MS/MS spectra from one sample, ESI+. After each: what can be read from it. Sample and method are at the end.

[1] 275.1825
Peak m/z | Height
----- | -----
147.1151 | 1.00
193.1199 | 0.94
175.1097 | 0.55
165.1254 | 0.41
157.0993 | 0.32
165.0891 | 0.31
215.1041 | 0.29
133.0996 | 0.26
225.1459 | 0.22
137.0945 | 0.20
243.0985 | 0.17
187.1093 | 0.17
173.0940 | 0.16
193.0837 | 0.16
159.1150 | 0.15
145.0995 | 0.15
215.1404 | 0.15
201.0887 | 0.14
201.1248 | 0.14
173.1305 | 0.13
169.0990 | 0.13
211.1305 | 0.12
Ion C14H27O5+, likely [M+H]+ of C14H26O5; structure open. Elutes at 472 s.
Peak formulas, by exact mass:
  133.0996: C10H13+
  137.0945: C9H13O+
  145.0995: C11H13+
  147.1151: C11H15+
  157.0993: C12H13+
  159.1150: C12H15+
  165.1254: C11H17O+
  173.0940: C12H13O+
  173.1305: C13H17+
  175.1097: C12H15O+
  187.1093: C13H15O+ (loss of CH12O4)
  193.1199: C12H17O2+ (loss of C2H10O3)
  211.1305: C12H19O3+ (loss of C2H8O2)
  225.1459: C13H21O3+ (loss of CH6O2)

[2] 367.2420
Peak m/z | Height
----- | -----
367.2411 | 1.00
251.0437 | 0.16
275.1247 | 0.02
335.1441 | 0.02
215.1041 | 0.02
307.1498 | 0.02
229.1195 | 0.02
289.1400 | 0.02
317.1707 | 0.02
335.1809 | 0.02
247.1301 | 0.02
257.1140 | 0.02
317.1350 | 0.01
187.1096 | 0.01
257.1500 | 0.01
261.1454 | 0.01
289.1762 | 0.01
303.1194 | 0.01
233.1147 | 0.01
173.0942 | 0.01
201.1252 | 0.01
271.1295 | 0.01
Composition C19H36NaO5+; not identified further. Another ion of the same compound would help confirm this. Elutes at 475 s.

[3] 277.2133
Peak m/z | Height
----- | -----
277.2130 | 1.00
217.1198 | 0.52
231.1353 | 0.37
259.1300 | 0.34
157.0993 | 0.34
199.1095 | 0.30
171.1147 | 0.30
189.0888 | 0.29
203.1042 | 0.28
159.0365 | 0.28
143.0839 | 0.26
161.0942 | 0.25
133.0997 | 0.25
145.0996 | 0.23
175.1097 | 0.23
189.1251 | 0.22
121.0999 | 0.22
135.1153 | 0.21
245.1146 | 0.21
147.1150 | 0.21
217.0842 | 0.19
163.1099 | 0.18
Tentative composition C18H29O2+. Elutes at 477 s.

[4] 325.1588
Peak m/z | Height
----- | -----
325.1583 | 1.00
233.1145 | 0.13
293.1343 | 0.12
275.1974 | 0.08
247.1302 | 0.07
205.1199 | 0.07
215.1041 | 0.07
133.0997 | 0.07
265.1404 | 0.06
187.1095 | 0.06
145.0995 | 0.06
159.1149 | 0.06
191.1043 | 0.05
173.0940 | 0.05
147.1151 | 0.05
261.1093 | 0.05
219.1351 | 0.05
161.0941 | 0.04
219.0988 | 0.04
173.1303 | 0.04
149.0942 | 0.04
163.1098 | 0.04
Tentative composition C15H26NaO6+. Another ion of the same compound would help confirm this. Elutes at 479 s.
Peak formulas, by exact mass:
  133.0997: C10H13+
  145.0995: C11H13+
  147.1151: C11H15+
  149.0942: C10H13O+
  159.1149: C12H15+
  161.0941: C11H13O+
  163.1098: C11H15O+
  173.0940: C12H13O+
  173.1303: C13H17+
  187.1095: C13H15O+
  191.1043: C12H15O2+
  205.1199: C13H17O2+
  215.1041: C14H15O2+
  219.0988: C13H15O3+
  219.1351: C14H19O2+
  233.1145: C14H17O3+ (loss of CH9NaO3)
  247.1302: C15H19O3+ (loss of H7NaO3)
  265.1404: C15H21O4+ (loss of H5NaO2)
  325.1583: C15H26NaO6+ precursor

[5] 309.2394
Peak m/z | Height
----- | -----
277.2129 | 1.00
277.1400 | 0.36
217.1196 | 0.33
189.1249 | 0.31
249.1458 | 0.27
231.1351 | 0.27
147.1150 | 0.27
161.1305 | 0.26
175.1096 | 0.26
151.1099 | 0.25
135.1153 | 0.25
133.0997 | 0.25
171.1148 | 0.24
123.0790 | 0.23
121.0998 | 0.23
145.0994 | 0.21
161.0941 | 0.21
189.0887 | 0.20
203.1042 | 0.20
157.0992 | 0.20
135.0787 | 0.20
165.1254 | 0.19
Tentative composition C19H33O3+. Elutes at 482 s.
Peak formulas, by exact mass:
  121.0998: C9H13+
  123.0790: C8H11O+
  133.0997: C10H13+
  135.0787: C9H11O+
  135.1153: C10H15+
  145.0994: C11H13+
  147.1150: C11H15+
  151.1099: C10H15O+
  157.0992: C12H13+
  161.0941: C11H13O+
  161.1305: C12H17+
  165.1254: C11H17O+
  277.2129: C18H29O2+ (loss of CH4O)

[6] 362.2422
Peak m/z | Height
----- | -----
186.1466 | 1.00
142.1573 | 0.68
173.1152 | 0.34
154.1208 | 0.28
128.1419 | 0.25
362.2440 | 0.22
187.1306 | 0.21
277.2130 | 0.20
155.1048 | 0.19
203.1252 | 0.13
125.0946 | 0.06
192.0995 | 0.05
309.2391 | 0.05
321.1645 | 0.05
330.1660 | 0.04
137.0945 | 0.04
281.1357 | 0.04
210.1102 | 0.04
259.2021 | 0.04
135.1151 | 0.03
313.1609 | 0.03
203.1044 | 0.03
Small ions: 173.1152 C9H17O3+, 155.1048 C9H15O2+, 154.1208 C9H16NO+, 142.1573 C9H20N+, 128.1419 C8H18N+, 125.0946 C8H13O+. Formula candidates: C18H37NO4P+, score 0.09. Elutes at 483 s.

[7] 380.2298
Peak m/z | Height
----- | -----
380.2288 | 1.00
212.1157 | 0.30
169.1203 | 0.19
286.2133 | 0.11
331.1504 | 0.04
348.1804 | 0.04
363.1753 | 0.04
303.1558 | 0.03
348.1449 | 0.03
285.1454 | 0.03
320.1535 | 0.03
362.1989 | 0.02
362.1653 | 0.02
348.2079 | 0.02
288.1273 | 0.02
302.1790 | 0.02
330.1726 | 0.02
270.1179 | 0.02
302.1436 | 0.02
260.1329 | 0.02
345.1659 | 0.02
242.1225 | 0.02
Tentative composition C23H30N3O2+. Elutes at 486 s.
Peak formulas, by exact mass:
  169.1203: C10H17O2+
  212.1157: C13H14N3+
  286.2133: C19H28NO+ (loss of C4H2N2O)
  380.2288: C23H30N3O2+ precursor

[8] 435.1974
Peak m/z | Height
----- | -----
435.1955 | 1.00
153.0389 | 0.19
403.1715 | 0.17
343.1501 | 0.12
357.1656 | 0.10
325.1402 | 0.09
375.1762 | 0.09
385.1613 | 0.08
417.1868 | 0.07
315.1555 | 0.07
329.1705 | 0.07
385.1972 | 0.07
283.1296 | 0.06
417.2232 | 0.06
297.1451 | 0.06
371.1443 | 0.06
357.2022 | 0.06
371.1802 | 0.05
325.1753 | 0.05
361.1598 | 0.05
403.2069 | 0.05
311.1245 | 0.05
Ion C23H31O8+, likely [M+H]+ of C23H30O8; structure open. Elutes at 488 s.
Peak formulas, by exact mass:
  283.1296: C18H19O3+
  297.1451: C19H21O3+
  315.1555: C19H23O4+
  325.1402: C20H21O4+
  325.1753: C21H25O3+
  329.1705: C20H25O4+
  343.1501: C20H23O5+ (loss of C3H8O3)
  357.1656: C21H25O5+ (loss of C2H6O3)
  357.2022: C22H29O4+ (loss of CH2O4)
  361.1598: C20H25O6+ (loss of C3H6O2)
  371.1443: C21H23O6+ (loss of C2H8O2)
  371.1802: C22H27O5+ (loss of CH2O2 + H2O)
  375.1762: C21H27O6+ (loss of C2H4O2)
  403.1715: C22H27O7+ (loss of CH4O)
  417.1868: C23H29O7+ (loss of H2O)
  435.1955: C23H31O8+ precursor

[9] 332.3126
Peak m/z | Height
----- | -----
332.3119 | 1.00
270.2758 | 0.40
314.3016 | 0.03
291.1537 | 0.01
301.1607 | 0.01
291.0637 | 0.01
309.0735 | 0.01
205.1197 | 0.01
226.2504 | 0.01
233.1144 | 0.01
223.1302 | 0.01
Ion C19H42NO3+, likely [M+H]+ of C19H41NO3; structure open. Elutes at 491 s.
Possible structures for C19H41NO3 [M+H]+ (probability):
  CCCCCCCCCCCCCN(CCO)CCOCCO (in silico): 0.16
  not listed: 0.84
Peak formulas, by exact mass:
  270.2758: C17H36NO+ (loss of C2H6O2)
  314.3016: C19H40NO2+ (loss of H2O)
  332.3119: C19H42NO3+ precursor

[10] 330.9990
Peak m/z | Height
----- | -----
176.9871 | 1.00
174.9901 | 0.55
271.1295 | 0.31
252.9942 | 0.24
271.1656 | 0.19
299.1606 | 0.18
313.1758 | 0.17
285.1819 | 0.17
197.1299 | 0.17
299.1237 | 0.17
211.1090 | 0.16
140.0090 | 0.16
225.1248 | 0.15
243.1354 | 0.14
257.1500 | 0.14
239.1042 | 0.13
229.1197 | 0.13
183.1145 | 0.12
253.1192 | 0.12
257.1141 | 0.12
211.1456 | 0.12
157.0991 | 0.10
Unassigned. Elutes at 494 s.

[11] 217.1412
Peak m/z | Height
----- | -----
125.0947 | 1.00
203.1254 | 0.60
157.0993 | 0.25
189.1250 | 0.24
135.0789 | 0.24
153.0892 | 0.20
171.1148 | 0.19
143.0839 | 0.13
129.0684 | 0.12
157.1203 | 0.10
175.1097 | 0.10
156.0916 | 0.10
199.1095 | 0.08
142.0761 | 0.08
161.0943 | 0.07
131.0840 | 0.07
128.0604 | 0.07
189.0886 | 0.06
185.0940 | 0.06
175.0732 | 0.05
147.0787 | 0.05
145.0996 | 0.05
Ion C11H21O4+, likely [M+H]+ of C11H20O4; structure open. Elutes at 496 s.
Possible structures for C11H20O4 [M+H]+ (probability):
  Dimethyl azelate, COC(=O)CCCCCCCC(=O)OC: 0.17
  10-Methoxy-10-oxodecanoic acid, COC(=O)CCCCCCCCC(=O)O: 0.05
  Undecanedioic acid, O=C(O)CCCCCCCCCC(=O)O: 0.05
  not listed: 0.73
Peak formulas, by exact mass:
  125.0947: C8H13O+ (loss of C3H8O3)
  129.0684: C10H9+ (loss of CH12O4)
  131.0840: C10H11+ (loss of CH10O4)
  135.0789: C9H11O+ (loss of C2H10O3)
  145.0996: C11H13+ (loss of H8O4)
  147.0787: C10H11O+ (loss of CH10O3)
  153.0892: C9H13O2+ (loss of C2H8O2)
  157.1203: C9H17O2+ (loss of C2H4O2)
  203.1254: C10H19O4+ (loss of CH2)

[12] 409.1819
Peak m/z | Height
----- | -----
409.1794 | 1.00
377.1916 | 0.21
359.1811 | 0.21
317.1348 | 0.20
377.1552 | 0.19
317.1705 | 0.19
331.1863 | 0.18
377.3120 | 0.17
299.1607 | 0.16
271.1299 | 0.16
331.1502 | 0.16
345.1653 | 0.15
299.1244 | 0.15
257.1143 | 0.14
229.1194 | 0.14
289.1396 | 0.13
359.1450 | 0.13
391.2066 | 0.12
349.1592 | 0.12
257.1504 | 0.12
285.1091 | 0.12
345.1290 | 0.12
Ion C21H29O8+, likely [M+H]+ of C21H28O8; structure open. Elutes at 497 s.
Peak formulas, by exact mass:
  229.1194: C15H17O2+
  257.1143: C16H17O3+
  257.1504: C17H21O2+
  271.1299: C17H19O3+
  289.1396: C17H21O4+
  299.1244: C18H19O4+
  299.1607: C19H23O3+
  317.1348: C18H21O5+ (loss of C3H8O3)
  317.1705: C19H25O4+ (loss of C2H4O4)
  331.1502: C19H23O5+ (loss of C2H6O3)
  331.1863: C20H27O4+ (loss of CH2O4)
  345.1290: C19H21O6+ (loss of C2H8O2)
  345.1653: C20H25O5+ (loss of CH2O2 + H2O)
  359.1450: C20H23O6+ (loss of CH6O2)
  377.1552: C20H25O7+ (loss of CH4O)
  409.1794: C21H29O8+ precursor

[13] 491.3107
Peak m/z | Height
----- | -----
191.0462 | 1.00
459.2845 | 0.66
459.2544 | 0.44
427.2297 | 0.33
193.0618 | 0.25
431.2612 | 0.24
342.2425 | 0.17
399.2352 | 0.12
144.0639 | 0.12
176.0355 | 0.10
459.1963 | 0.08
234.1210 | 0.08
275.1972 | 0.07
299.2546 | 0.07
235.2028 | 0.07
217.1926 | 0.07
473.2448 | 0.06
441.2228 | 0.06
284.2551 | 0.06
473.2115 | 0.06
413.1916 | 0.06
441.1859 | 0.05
Tentative composition C32H43O4+. Elutes at 498 s.
Peak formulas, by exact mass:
  193.0618: C14H9O+
  217.1926: C16H25+
  235.2028: C16H27O+
  275.1972: C18H27O2+
  299.2546: C18H35O3+
  459.2845: C31H39O3+ (loss of CH4O)

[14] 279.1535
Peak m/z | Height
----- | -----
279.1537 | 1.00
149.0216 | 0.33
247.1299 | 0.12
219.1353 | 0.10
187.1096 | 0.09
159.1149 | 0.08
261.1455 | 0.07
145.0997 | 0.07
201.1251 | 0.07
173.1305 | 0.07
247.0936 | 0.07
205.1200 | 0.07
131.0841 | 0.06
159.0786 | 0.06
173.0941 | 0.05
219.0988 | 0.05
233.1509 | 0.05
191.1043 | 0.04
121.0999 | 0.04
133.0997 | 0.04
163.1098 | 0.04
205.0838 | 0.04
Ion C14H24NaO4+, likely [M+Na]+ of C14H24O4; structure open. Another ion of the same compound would help confirm this. Elutes at 500 s.
Peak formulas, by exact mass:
  121.0999: C9H13+
  131.0841: C10H11+
  133.0997: C10H13+
  145.0997: C11H13+
  159.0786: C11H11O+
  159.1149: C12H15+
  163.1098: C11H15O+
  173.0941: C12H13O+
  173.1305: C13H17+
  187.1096: C13H15O+ (loss of CH9NaO3)
  191.1043: C12H15O2+ (loss of C2H9NaO2)
  201.1251: C14H17O+ (loss of H7NaO3)
  205.1200: C13H17O2+ (loss of CH7NaO2)
  219.1353: C14H19O2+ (loss of H5NaO2)
  279.1537: C14H24NaO4+ precursor

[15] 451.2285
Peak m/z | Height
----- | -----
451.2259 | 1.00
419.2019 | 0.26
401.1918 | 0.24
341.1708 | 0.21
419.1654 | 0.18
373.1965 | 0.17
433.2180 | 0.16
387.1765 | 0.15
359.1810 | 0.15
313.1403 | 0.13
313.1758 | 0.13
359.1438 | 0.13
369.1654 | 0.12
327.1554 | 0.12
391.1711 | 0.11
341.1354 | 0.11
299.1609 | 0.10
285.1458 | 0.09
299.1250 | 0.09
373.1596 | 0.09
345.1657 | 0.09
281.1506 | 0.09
Tentative composition C24H35O8+. Elutes at 504 s.
Possible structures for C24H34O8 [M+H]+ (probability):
  Nigakilactone E, COC1=CC(C)C2CC3OC(=O)CC4C(C)(O)C(OC)C(OC(C)=O)C(C2(C)C1=O)C34C: 0.20
  COC(=O)C1(C)CCCC2(COC(C)=O)C3CC4(OC)OC(=O)C=C4C(C)C3CC(O)C12: 0.07
  not listed: 0.73
Peak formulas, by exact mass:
  285.1458: C18H21O3+
  299.1609: C19H23O3+
  313.1758: C20H25O3+
  341.1708: C21H25O4+
  345.1657: C20H25O5+
  359.1810: C21H27O5+ (loss of C3H8O3)
  369.1654: C22H25O5+ (loss of C2H10O3)
  373.1596: C21H25O6+ (loss of C3H10O2)
  373.1965: C22H29O5+ (loss of C2H6O3)
  387.1765: C22H27O6+ (loss of C2H8O2)
  391.1711: C21H27O7+ (loss of C3H8O)
  401.1918: C23H29O6+ (loss of CH6O2)
  419.2019: C23H31O7+ (loss of CH4O)
  433.2180: C24H33O7+ (loss of H2O)
  451.2259: C24H35O8+ precursor

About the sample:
Mass spectrometer: Orbitrap Fusion
Preparation in this study: Positive mode LC-MS/MS on an Orbitrap Fusion; MS2 acquisition.
This injection: method: positive mode, MS2, Orbitrap Fusion
Project: DOM Interlab-LCMS 2021 - lab20
Tags: Marine DOM, algal extracts, interlab study
